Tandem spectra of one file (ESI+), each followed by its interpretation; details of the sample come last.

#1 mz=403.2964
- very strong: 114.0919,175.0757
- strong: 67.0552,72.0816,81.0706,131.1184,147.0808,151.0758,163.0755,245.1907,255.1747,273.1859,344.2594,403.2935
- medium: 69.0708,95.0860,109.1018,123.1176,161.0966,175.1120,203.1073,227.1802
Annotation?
Best ion formula, uncertain: C24H39N2O3+. (p = 0.52). Retention time: 15.4 min.
Peak formulas, by exact mass: 67.0552 C5H7+; 69.0708 C5H9+; 72.0816 C4H10N+; 81.0706 C6H9+; 95.0860 C7H11+; 109.1018 C8H13+; 114.0919 C6H12NO+; 123.1176 C9H15+; 131.1184 C6H15N2O+; 147.0808 C10H11O+; 151.0758 C9H11O2+; 161.0966 C11H13O+; 163.0755 C10H11O2+; 175.0757 C11H11O2+; 175.1120 C12H15O+; 203.1073 C13H15O2+; 227.1802 C17H23+; 245.1907 C17H25O+; 255.1747 C18H23O+; 273.1859 C18H25O2+; 344.2594 C22H34NO2+ loss of C2H5NO; 403.2935 C24H39N2O3+ (precursor)

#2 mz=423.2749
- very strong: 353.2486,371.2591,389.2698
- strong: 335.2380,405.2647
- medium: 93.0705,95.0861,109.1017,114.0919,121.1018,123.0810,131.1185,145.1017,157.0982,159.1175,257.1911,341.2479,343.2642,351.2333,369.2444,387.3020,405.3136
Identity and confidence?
The ion is C24H39O6+. This scan alone may not settle the call. Retention time: 14.2 min.

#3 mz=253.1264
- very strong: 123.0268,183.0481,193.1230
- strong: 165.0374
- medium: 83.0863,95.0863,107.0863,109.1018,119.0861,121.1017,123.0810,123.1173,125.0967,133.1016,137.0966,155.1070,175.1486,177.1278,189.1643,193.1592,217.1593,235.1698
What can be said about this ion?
Best ion formula, uncertain: C14H21O2S+. (p = 0.63). Retention time: 14.8 min.
Peak formulas, by exact mass: 83.0863 C6H11+; 95.0863 C7H11+; 107.0863 C8H11+; 109.1018 C8H13+; 119.0861 C9H11+; 121.1017 C9H13+; 123.0268 C7H7S+; 123.0810 C8H11O+; 123.1173 C9H15+; 125.0967 C8H13O+; 133.1016 C10H13+; 137.0966 C9H13O+; 155.1070 C9H15O2+ loss of C5H6S; 165.0374 C9H9OS+ loss of C5H12O; 175.1486 C13H19+ loss of CH2O2S; 177.1278 C12H17O+ loss of C2H4OS; 183.0481 C9H11O2S+ loss of C5H10; 189.1643 C14H21+ loss of O2S; 193.1230 C12H17O2+ loss of C2H4S; 193.1592 C13H21O+ loss of COS

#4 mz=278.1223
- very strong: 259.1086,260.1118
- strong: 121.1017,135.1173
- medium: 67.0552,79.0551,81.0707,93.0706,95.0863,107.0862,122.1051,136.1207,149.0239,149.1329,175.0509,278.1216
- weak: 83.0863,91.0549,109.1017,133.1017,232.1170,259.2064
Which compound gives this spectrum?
Precursor loses H2O to 260.1118. By mass alone: 149.1329 C11H17+, 135.1173 C10H15+, 121.1017 C9H13+, 107.0862 C8H11+, 95.0863 C7H11+, 93.0706 C7H9+, 81.0707 C6H9+, 79.0551 C6H7+, 67.0552 C5H7+. No confident formula. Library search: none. Retention time: 14.3 min.

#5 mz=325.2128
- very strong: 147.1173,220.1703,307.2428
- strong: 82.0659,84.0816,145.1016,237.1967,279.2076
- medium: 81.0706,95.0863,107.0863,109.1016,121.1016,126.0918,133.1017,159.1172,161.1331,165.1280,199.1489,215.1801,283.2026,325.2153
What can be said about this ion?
Best ion formula, uncertain: C17H29N2O4+. (p = 0.68). Retention time: 15.6 min.
Peak formulas, by exact mass: 81.0706 C6H9+; 82.0659 C5H8N+; 84.0816 C5H10N+; 95.0863 C7H11+; 107.0863 C8H11+; 109.1016 C8H13+; 121.1016 C9H13+; 126.0918 C7H12NO+; 133.1017 C10H13+; 145.1016 C11H13+; 147.1173 C11H15+; 159.1172 C12H15+; 161.1331 C12H17+; 165.1280 C11H17O+; 199.1489 C15H19+; 215.1801 C16H23+; 220.1703 C14H22NO+; 237.1967 C14H25N2O+ loss of C3H4O3; 279.2076 C16H27N2O2+ loss of CH2O2; 283.2026 C15H27N2O3+ loss of C2H2O; 325.2153 C17H29N2O4+ (precursor)

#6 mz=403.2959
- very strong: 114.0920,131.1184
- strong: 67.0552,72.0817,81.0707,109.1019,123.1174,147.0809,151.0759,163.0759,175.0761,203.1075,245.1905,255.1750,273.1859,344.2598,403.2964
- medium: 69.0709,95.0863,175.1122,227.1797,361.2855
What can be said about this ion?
Best ion formula, uncertain: C24H39N2O3+. (p = 0.52). Retention time: 14.9 min.
Peak formulas, by exact mass: 67.0552 C5H7+; 69.0709 C5H9+; 72.0817 C4H10N+; 81.0707 C6H9+; 95.0863 C7H11+; 109.1019 C8H13+; 114.0920 C6H12NO+; 123.1174 C9H15+; 131.1184 C6H15N2O+; 147.0809 C10H11O+; 151.0759 C9H11O2+; 163.0759 C10H11O2+; 175.0761 C11H11O2+; 175.1122 C12H15O+; 203.1075 C13H15O2+; 227.1797 C17H23+; 245.1905 C17H25O+; 255.1750 C18H23O+; 273.1859 C18H25O2+; 344.2598 C22H34NO2+ loss of C2H5NO; 361.2855 C22H37N2O2+ loss of C2H2O; 403.2964 C24H39N2O3+ (precursor)

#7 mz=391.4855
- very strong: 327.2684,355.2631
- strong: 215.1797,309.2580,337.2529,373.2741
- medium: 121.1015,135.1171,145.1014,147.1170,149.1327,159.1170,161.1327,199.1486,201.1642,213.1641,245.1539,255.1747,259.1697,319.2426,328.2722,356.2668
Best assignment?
By mass alone: 161.1327 C12H17+, 159.1170 C12H15+, 149.1327 C11H17+, 147.1170 C11H15+, 145.1014 C11H13+, 135.1171 C10H15+, 121.1015 C9H13+. No confident formula. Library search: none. Retention time: 14.9 min.

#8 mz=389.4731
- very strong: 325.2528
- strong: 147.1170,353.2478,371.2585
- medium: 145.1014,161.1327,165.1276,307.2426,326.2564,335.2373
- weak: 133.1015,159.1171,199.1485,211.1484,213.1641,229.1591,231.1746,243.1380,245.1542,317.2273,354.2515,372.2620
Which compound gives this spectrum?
By mass alone: 161.1327 C12H17+, 147.1170 C11H15+, 145.1014 C11H13+. No confident formula. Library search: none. Retention time: 15.6 min.

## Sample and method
Species: Mus musculus
Mass spectrometer: Q-Exactive
Study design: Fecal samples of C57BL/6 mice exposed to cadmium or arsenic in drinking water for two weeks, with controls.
Material: feces
Method: nanoLC Q-Exactive positive DDA
Medium: drinking water
Time: 2 weeks exposure
Strain: C57BL/6
Title: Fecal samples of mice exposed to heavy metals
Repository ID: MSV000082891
